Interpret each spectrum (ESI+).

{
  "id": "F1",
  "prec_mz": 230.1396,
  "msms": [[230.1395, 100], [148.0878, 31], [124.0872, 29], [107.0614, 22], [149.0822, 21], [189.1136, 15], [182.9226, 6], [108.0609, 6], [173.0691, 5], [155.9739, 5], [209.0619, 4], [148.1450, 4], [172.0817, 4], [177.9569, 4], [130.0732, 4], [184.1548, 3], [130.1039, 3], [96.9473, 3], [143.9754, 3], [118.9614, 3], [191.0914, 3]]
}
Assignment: Tentative composition C12H16N5+. Another ion of the same compound would help confirm this. tR 788 s.

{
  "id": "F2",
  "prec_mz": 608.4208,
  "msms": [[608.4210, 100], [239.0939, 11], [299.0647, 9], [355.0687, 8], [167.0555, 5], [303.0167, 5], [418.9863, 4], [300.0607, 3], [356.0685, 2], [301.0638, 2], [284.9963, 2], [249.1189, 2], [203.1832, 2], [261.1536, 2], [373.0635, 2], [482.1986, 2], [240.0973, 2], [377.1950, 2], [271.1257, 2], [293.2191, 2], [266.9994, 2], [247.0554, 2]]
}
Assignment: Likely siloxane background ion. This scan alone may not settle the call. tR 757 s.

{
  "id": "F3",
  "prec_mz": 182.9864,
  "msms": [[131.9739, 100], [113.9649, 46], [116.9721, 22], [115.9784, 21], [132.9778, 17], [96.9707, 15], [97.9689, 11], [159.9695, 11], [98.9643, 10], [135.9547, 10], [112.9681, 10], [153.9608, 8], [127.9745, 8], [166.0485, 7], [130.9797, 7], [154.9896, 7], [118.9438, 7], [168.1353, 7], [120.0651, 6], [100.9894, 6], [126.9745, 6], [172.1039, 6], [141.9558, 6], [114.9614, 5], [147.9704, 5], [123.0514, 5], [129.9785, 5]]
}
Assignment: Likely inorganic or metal-containing ion. tR 810 s.

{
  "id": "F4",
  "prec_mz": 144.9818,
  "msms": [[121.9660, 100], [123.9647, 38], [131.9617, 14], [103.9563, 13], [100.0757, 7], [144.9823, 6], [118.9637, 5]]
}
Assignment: Likely inorganic or metal-containing ion. tR 783 s.

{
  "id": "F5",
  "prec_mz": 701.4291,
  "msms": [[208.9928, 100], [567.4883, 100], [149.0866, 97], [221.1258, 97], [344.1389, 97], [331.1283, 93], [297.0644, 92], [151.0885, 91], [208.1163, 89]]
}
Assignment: Tentative composition C40H61O10+. This scan alone may not settle the call. tR 694 s.

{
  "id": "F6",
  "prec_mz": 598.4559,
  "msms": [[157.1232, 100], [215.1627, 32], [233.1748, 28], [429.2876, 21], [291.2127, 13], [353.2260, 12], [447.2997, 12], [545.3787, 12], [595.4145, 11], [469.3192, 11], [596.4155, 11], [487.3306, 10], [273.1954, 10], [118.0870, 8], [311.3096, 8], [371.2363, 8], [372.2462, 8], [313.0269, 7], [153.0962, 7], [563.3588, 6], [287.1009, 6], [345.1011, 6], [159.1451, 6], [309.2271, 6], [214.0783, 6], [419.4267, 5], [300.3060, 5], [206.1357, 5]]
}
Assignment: Tentative composition C30H64NO10+. Another ion of the same compound would help confirm this. tR 646 s.

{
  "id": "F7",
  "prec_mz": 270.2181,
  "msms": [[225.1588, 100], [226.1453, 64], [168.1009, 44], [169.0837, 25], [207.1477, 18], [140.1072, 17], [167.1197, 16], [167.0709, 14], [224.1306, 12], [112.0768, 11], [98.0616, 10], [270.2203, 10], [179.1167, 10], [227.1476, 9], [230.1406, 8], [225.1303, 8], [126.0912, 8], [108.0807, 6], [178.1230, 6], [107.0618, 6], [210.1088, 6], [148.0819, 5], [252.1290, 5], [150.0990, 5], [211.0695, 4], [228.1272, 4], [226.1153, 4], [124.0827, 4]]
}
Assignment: Tentative composition C14H28N3O2+. tR 776 s.
Annotated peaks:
- 270.2203 precursor
- 225.1588 C12H21N2O2+ (C2H7N lost)
- 207.1477 C12H19N2O+ (C2H9NO lost)
- 178.1230 C11H16NO+ (C3H12N2O lost)
- 168.1009 C9H14NO2+
- 140.1072 C8H14NO+
- 126.0912 C7H12NO+
- 108.0807 C7H10N+

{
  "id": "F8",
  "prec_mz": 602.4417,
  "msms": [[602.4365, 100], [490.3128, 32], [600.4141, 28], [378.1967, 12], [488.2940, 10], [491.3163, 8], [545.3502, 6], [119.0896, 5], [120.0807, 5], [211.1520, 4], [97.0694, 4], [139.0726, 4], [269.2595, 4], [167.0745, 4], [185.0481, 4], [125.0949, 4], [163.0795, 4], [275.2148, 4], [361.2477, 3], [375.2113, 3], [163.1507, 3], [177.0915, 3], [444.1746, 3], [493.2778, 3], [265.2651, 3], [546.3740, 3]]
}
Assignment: Tentative composition C34H61NNaO6+. This scan alone may not settle the call. tR 654 s.

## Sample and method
Sample origin: Cutibacterium acnes
MS platform: maXis
Preparation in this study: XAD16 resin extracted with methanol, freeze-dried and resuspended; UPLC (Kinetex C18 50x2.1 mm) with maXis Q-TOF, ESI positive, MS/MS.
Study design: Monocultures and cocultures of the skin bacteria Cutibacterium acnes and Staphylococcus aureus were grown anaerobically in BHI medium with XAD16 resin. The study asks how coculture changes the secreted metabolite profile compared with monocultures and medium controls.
Sample metadata: medium: BHI with XAD16; extract: methanol-water (4:1); method: C18 reversed phase, maXis Q-TOF, ESI positive; strain: KPA171202; setting: anaerobic; treatment: monoculture; material: culture XAD16 extract
Study: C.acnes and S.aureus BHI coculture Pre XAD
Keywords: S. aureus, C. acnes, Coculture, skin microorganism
